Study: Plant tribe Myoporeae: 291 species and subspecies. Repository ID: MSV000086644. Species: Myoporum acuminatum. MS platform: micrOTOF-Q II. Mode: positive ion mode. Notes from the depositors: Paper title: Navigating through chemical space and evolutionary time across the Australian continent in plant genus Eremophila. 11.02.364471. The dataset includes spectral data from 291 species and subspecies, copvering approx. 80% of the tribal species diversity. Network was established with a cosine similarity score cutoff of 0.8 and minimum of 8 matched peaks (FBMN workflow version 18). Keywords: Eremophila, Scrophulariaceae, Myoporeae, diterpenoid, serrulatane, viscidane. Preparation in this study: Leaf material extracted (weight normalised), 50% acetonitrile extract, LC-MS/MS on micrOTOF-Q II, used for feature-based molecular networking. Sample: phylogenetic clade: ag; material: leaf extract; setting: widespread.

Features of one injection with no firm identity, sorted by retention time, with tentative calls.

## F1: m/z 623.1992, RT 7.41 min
315.084 (100, C17H15O6+), 477.139 (54, C23H25O11+ (loss of C6H10O4)), 316.084 (19), 478.150 (10), 317.110 (10, C10H21O11+), 85.026 (9), 479.184 (7), 149.098 (5), 148.052 (4), 71.046 (4)
Annotation?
Likely formula C29H34O15 ([M+H]+, ion C29H35O15+). (p = 0.97).
Ranked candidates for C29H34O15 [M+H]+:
  Pectolinarin, COc1ccc(-c2cc(=O)c3c(O)c(OC)c(OC4OC(COC5OC(C)C(O)C(O)C5O)C(O)C(O)C4O)cc3o2)cc1 0.09
  COc1cc(O)c2c(=O)c(OC)c(-c3ccc(OC4OC(COC5OC(C)C(O)C(O)C5O)C(O)C(O)C4O)cc3)oc2c1 0.03
  not listed 0.88

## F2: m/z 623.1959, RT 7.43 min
315.086 (100, C17H15O6+), 477.138 (55, C23H25O11+ (loss of C6H10O4)), 316.087 (20), 478.139 (17), 85.029 (10, C4H5O2+), 317.105 (7, C10H21O11+), 129.052 (6), 479.144 (4), 315.226 (3), 608.739 (3)
Identity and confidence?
Likely formula C29H34O15 ([M+H]+, ion C29H35O15+). (p = 0.98).
Ranked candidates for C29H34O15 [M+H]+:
  Pectolinarin, COc1ccc(-c2cc(=O)c3c(O)c(OC)c(OC4OC(COC5OC(C)C(O)C(O)C5O)C(O)C(O)C4O)cc3o2)cc1 0.09
  COc1cc(O)c2c(=O)c(OC)c(-c3ccc(OC4OC(COC5OC(C)C(O)C(O)C5O)C(O)C(O)C4O)cc3)oc2c1 0.03
  not listed 0.88

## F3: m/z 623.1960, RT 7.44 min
315.087 (100, C17H15O6+), 477.138 (46, C23H25O11+ (loss of C6H10O4)), 316.086 (22), 478.138 (10), 85.029 (6, C4H5O2+), 129.053 (5, C6H9O3+), 317.094 (4), 479.157 (4)
What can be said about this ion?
Likely formula C29H34O15 ([M+H]+, ion C29H35O15+). (p = 0.98).
Ranked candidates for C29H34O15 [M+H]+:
  Pectolinarin, COc1ccc(-c2cc(=O)c3c(O)c(OC)c(OC4OC(COC5OC(C)C(O)C(O)C5O)C(O)C(O)C4O)cc3o2)cc1 0.09
  COc1cc(O)c2c(=O)c(OC)c(-c3ccc(OC4OC(COC5OC(C)C(O)C(O)C5O)C(O)C(O)C4O)cc3)oc2c1 0.03
  not listed 0.88

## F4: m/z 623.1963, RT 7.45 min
315.086 (100, C17H15O6+), 477.139 (67, C23H25O11+ (loss of C6H10O4)), 316.088 (19), 478.139 (18), 85.029 (7, C4H5O2+), 623.193 (5, C29H35O15+ precursor), 317.102 (5, C17H17O6+), 71.050 (5, C4H7O+), 129.058 (5), 479.151 (3)
Identity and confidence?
Likely formula C29H34O15 ([M+H]+, ion C29H35O15+). (p = 0.98).
Ranked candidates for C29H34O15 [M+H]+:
  Pectolinarin, COc1ccc(-c2cc(=O)c3c(O)c(OC)c(OC4OC(COC5OC(C)C(O)C(O)C5O)C(O)C(O)C4O)cc3o2)cc1 0.09
  COc1cc(O)c2c(=O)c(OC)c(-c3ccc(OC4OC(COC5OC(C)C(O)C(O)C5O)C(O)C(O)C4O)cc3)oc2c1 0.03
  not listed 0.88

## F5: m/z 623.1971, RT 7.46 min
315.086 (100, C17H15O6+), 477.139 (54, C23H25O11+ (loss of C6H10O4)), 316.091 (19), 478.142 (17), 129.056 (6, C6H9O3+), 623.197 (5, C29H35O15+ precursor), 317.087 (4, C13H17O9+), 85.031 (4)
Which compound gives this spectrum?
Likely formula C29H34O15 ([M+H]+, ion C29H35O15+). A better scan would help confirm this. (p = 0.92).
Ranked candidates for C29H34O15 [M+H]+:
  Pectolinarin, COc1ccc(-c2cc(=O)c3c(O)c(OC)c(OC4OC(COC5OC(C)C(O)C(O)C5O)C(O)C(O)C4O)cc3o2)cc1 0.08
  COc1cc(O)c2c(=O)c(OC)c(-c3ccc(OC4OC(COC5OC(C)C(O)C(O)C5O)C(O)C(O)C4O)cc3)oc2c1 0.03
  not listed 0.89

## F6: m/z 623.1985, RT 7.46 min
315.086 (100, C17H15O6+), 477.140 (59, C23H25O11+ (loss of C6H10O4)), 316.091 (14), 478.145 (13), 623.192 (6, C29H35O15+ precursor), 129.055 (5, C6H9O3+), 85.027 (5, C4H5O2+), 317.099 (5)
Annotation?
Likely formula C29H34O15 ([M+H]+, ion C29H35O15+). A better scan would help confirm this. (p = 0.87).
Ranked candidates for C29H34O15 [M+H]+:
  Pectolinarin, COc1ccc(-c2cc(=O)c3c(O)c(OC)c(OC4OC(COC5OC(C)C(O)C(O)C5O)C(O)C(O)C4O)cc3o2)cc1 0.07
  COc1cc(O)c2c(=O)c(OC)c(-c3ccc(OC4OC(COC5OC(C)C(O)C(O)C5O)C(O)C(O)C4O)cc3)oc2c1 0.03
  not listed 0.90

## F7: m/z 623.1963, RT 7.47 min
315.087 (100, C17H15O6+), 477.137 (57, C23H25O11+ (loss of C6H10O4)), 316.087 (21), 478.145 (18), 317.095 (7), 129.054 (4, C6H9O3+), 623.189 (4, C29H35O15+ precursor), 85.026 (3)
Annotation?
Likely formula C29H34O15 ([M+H]+, ion C29H35O15+). A better scan would help confirm this. (p = 0.92).
Ranked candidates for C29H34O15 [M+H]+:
  Pectolinarin, COc1ccc(-c2cc(=O)c3c(O)c(OC)c(OC4OC(COC5OC(C)C(O)C(O)C5O)C(O)C(O)C4O)cc3o2)cc1 0.08
  COc1cc(O)c2c(=O)c(OC)c(-c3ccc(OC4OC(COC5OC(C)C(O)C(O)C5O)C(O)C(O)C4O)cc3)oc2c1 0.03
  not listed 0.89

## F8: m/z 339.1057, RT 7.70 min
177.054 (100, C10H9O3+ (loss of C6H10O5)), 145.029 (24, C9H5O2+ (loss of C7H14O6)), 178.064 (22), 97.025 (7), 89.041 (7), 195.064 (6, C10H11O4+ (loss of C6H8O4)), 137.065 (5), 69.033 (4, C4H5O+)
Annotation?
Tentative composition C16H19O8+. Likely class: Cinnamic acids and derivatives. (p = 0.79)

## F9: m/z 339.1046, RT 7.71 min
177.054 (100, C10H9O3+ (loss of C6H10O5)), 145.029 (38, C9H5O2+ (loss of C7H14O6)), 178.059 (11), 97.031 (5), 146.035 (5), 115.038 (5, C5H7O3+), 195.061 (4)
What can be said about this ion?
Tentative composition C16H19O8+. Likely class: Cinnamic acids and derivatives. (p = 0.79)

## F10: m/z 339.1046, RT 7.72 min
177.054 (100, C10H9O3+ (loss of C6H10O5)), 145.029 (34, C9H5O2+ (loss of C7H14O6)), 97.027 (22, C5H5O2+), 178.056 (17), 71.015 (6), 149.063 (6), 99.040 (5)
What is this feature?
Tentative composition C16H19O8+. Likely class: Cinnamic acids and derivatives. (p = 0.79)

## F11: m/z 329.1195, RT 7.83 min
167.070 (100, C9H11O3+ (loss of C6H10O5)), 121.063 (55, C8H9O+), 149.061 (49, C9H9O2+ (loss of C6H12O6)), 93.070 (34, C7H9+), 85.026 (12), 122.069 (10), 91.054 (9, C7H7+), 94.071 (7), 107.061 (6), 251.010 (5)
Which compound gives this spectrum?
The ion is C15H21O8+. Likely class: Prenol lipids. A better scan would help confirm this. (p = 0.98)

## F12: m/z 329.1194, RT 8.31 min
167.072 (100, C9H11O3+ (loss of C6H10O5)), 121.065 (86, C8H9O+), 149.059 (57, C9H9O2+ (loss of C6H12O6)), 93.070 (53, C7H9+), 85.028 (15, C4H5O2+), 168.074 (12), 150.068 (11), 69.031 (7), 94.073 (7), 91.052 (6)
Identity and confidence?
Likely formula C15H20O8 ([M+H]+, ion C15H21O8+). Likely class: Prenol lipids. (p = 0.72)

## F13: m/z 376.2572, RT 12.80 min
376.259 (100, C21H34N3O3+ precursor), 302.187 (18, C17H24N3O2+ (loss of C4H10O)), 293.183 (17, C16H25N2O3+ (loss of C5H9N)), 292.205 (10), 303.196 (7, C19H27O3+ (loss of C2H7N3)), 294.199 (6, C19H24N3+ (loss of C2H10O3)), 358.259 (6), 209.130 (5, C11H17N2O2+ (loss of C10H17NO))
Best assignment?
[M+H]+ of C21H33N3O3; a weak lead is CC(C)(C)C(=O)Nc1cc(NC(=O)C(C)(C)C)cc(NC(=O)C(C)(C)C)c1 or something close to it. (p = 0.52).
Ranked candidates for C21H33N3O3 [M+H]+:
  CC(C)(C)C(=O)Nc1cc(NC(=O)C(C)(C)C)cc(NC(=O)C(C)(C)C)c1 0.33
  N-[3,5-bis(2-methylbutanoylamino)phenyl]-2-methylbutanamide, CCC(C)C(=O)Nc1cc(NC(=O)C(C)CC)cc(NC(=O)C(C)CC)c1 0.10
  CC(C)(C)C(=O)Nc1ccc(NC(=O)C(C)(C)C)c(NC(=O)C(C)(C)C)c1 0.03
  not listed 0.54

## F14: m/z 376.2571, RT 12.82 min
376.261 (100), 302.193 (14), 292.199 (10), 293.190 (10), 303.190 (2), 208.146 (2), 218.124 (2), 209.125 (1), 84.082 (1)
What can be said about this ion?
Tentative composition C21H34N3O3+. A better scan would help confirm this.

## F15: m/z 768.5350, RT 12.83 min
376.258 (100), 393.287 (56), 394.287 (29), 377.261 (24), 393.412 (6, C27H53O+), 377.400 (6)
Identity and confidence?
Tentatively CC(C)(C)C(=O)Nc1cc(NC(=O)C(C)(C)C)cc(NC(=O)C(C)(C)C)c1 (C21H33N3O3, [2M+NH4]+). This ion alone may not settle the call. (p = 0.59)

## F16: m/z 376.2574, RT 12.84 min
376.260 (100, C21H34N3O3+ precursor), 302.185 (12, C17H24N3O2+ (loss of C4H10O)), 293.187 (10), 292.202 (8, C16H26N3O2+ (*Nc1cc(NC(=O)C(C)(C)C)cc(NC(=O)C(C)(C)C)c1)), 209.128 (6, C11H17N2O2+ (loss of C10H17NO)), 275.175 (3, C16H23N2O2+ (*c1cc(NC(=O)C(C)(C)C)cc(NC(=O)C(C)(C)C)c1)), 358.250 (3, C21H32N3O2+ (loss of H2O)), 294.193 (2), 218.125 (2), 303.188 (2)
Best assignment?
Likely CC(C)(C)C(=O)Nc1cc(NC(=O)C(C)(C)C)cc(NC(=O)C(C)(C)C)c1 (C21H33N3O3, [M+H]+). (p = 0.75).
Ranked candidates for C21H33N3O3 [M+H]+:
  CC(C)(C)C(=O)Nc1cc(NC(=O)C(C)(C)C)cc(NC(=O)C(C)(C)C)c1 0.75
  not listed 0.25

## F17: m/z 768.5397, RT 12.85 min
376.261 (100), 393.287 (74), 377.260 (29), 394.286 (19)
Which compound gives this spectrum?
Tentative composition C42H70N7O6+. This ion alone may not settle the call. (p = 0.61)

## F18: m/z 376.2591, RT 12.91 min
376.259 (100, C21H34N3O3+ precursor), 302.184 (13, C17H24N3O2+ (loss of C4H10O)), 293.187 (8), 292.204 (8), 209.128 (4, C11H17N2O2+ (loss of C10H17NO)), 303.189 (3), 294.186 (2, C20H24NO+ (loss of CH10N2O2)), 275.175 (2, C16H23N2O2+ (*c1cc(NC(=O)C(C)(C)C)cc(NC(=O)C(C)(C)C)c1)), 358.253 (2, C21H32N3O2+ (loss of H2O)), 218.128 (1, C12H16N3O+ (loss of C9H18O2))
What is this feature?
Likely CC(C)(C)C(=O)Nc1cc(NC(=O)C(C)(C)C)cc(NC(=O)C(C)(C)C)c1 (C21H33N3O3, [M+H]+). (p = 0.75).
Ranked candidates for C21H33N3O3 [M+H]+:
  CC(C)(C)C(=O)Nc1cc(NC(=O)C(C)(C)C)cc(NC(=O)C(C)(C)C)c1 0.75
  not listed 0.25

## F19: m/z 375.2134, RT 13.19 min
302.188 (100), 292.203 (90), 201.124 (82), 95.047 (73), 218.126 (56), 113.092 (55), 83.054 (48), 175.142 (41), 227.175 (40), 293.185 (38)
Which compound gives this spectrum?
Tentative composition C22H31O5+. A better scan would help confirm this. Much of the strong signal is not assigned to this ion.

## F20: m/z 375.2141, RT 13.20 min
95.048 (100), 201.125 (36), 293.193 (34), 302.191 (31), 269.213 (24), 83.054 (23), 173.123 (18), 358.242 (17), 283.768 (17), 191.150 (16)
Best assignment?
Tentative composition C22H31O5+. Possibly formed in the source.

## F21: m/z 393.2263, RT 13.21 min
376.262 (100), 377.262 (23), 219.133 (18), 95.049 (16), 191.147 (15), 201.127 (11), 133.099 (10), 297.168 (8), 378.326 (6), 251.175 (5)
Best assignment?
Tentative composition C22H33O6+. Possibly formed in the source. Much of the strong signal is not assigned to this ion.

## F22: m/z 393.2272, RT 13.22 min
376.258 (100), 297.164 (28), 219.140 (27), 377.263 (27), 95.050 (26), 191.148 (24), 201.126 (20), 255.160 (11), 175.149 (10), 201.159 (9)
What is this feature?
Tentative composition C22H33O6+. Possibly formed in the source. Much of the strong signal is not assigned to this ion.

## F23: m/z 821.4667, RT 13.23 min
375.216 (100, C22H31O5+), 297.176 (61), 393.228 (49, C22H33O6+), 357.205 (30, C22H29O4+), 315.198 (26, C20H27O3+), 333.211 (26), 113.097 (25, C7H13O+), 376.218 (23), 309.167 (14), 201.123 (13)
What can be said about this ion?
Tentative composition C44H69O14+. (p = 0.84)

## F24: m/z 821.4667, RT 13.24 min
375.215 (100, C22H31O5+), 297.177 (55), 393.229 (45, C22H33O6+), 315.192 (31, C20H27O3+), 333.208 (23, C20H29O4+), 113.096 (23, C7H13O+), 357.202 (22, C22H29O4+), 309.173 (20, C17H25O5+), 376.221 (20), 394.228 (18)
Which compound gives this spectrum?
Tentative composition C44H69O14+. (p = 0.84)

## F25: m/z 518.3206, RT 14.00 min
184.073 (100), 251.166 (18, C15H23O3+), 233.152 (17, C15H21O2+), 85.063 (11, C5H9O+), 252.163 (10), 518.324 (5, C26H49NO7P+ precursor), 95.018 (5)
Best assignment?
Probably LPC 18:3, C26H48NO7P, as [M+H]+. (p = 0.71)

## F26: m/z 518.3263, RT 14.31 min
184.073 (100, C5H15NO4P+), 104.108 (35, C5H14NO+), 518.322 (27, C26H49NO7P+ precursor), 86.097 (8, C5H12N+), 500.312 (6, C26H47NO6P+ (loss of H2O)), 233.147 (6), 249.195 (4), 185.076 (4)
Annotation?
Likely formula C26H48NO7P ([M+H]+, ion C26H49NO7P+). Likely class: Glycerophospholipids. (p = 0.89)

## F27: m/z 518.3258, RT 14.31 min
184.072 (100, C5H15NO4P+), 104.107 (38, C5H14NO+), 518.322 (26, C26H49NO7P+ precursor), 500.307 (6), 185.084 (5), 251.169 (3), 395.257 (3), 86.095 (3), 233.149 (3)
What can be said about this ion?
Likely formula C26H48NO7P ([M+H]+, ion C26H49NO7P+). Likely class: Glycerophospholipids. (p = 0.89)

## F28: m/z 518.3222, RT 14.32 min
184.074 (100), 104.107 (38, C5H14NO+), 518.325 (30, C26H49NO7P+ precursor), 185.075 (8), 86.094 (7), 500.310 (6, C26H47NO6P+ (loss of H2O)), 233.158 (3)
What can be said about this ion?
Likely formula C26H48NO7P ([M+H]+, ion C26H49NO7P+). Likely class: Glycerophospholipids. (p = 0.89)

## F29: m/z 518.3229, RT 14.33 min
184.073 (100), 104.107 (49, C5H14NO+), 518.325 (36, C26H49NO7P+ precursor), 185.075 (8), 86.096 (5, C5H12N+), 500.302 (5), 258.110 (3), 251.165 (3)
Identity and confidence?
Likely formula C26H48NO7P ([M+H]+, ion C26H49NO7P+). Likely class: Glycerophospholipids. (p = 0.89)

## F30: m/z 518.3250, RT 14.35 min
184.074 (100), 104.108 (55, C5H14NO+), 518.320 (37, C26H49NO7P+ precursor), 185.076 (9), 500.318 (5, C26H47NO6P+ (loss of H2O)), 86.099 (5), 105.109 (3), 500.384 (3)
Which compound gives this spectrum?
Likely formula C26H48NO7P ([M+H]+, ion C26H49NO7P+). Likely class: Glycerophospholipids. (p = 0.89)

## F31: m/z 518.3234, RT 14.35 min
184.074 (100), 104.107 (62, C5H14NO+), 518.325 (46, C26H49NO7P+ precursor), 185.077 (8), 500.306 (7), 258.117 (5), 125.001 (4, C2H6O4P+), 105.109 (4), 86.097 (4)
Best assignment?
Likely formula C26H48NO7P ([M+H]+, ion C26H49NO7P+). Likely class: Glycerophospholipids. (p = 0.89)

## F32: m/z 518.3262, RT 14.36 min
184.074 (100), 104.107 (56, C5H14NO+), 518.323 (39, C26H49NO7P+ precursor), 185.076 (7), 86.098 (6, C5H12N+), 105.108 (5), 500.314 (3)
Annotation?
Likely formula C26H48NO7P ([M+H]+, ion C26H49NO7P+). Likely class: Glycerophospholipids. (p = 0.90)

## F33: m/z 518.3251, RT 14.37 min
184.075 (100), 104.106 (82, C5H14NO+), 518.321 (47, C26H49NO7P+ precursor), 86.094 (7), 185.079 (7), 105.109 (6), 500.357 (6), 500.318 (6, C26H47NO6P+ (loss of H2O)), 258.105 (5), 125.002 (4)
What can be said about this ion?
Likely formula C26H48NO7P ([M+H]+, ion C26H49NO7P+). Likely class: Glycerophospholipids. (p = 0.89)

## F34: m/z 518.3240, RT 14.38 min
184.073 (100, C5H15NO4P+), 104.107 (61, C5H14NO+), 518.323 (43, C26H49NO7P+ precursor), 500.309 (6, C26H47NO6P+ (loss of H2O)), 86.095 (4, C5H12N+), 124.998 (4), 185.082 (4)
What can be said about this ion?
Likely formula C26H48NO7P ([M+H]+, ion C26H49NO7P+). Likely class: Glycerophospholipids. (p = 0.90)
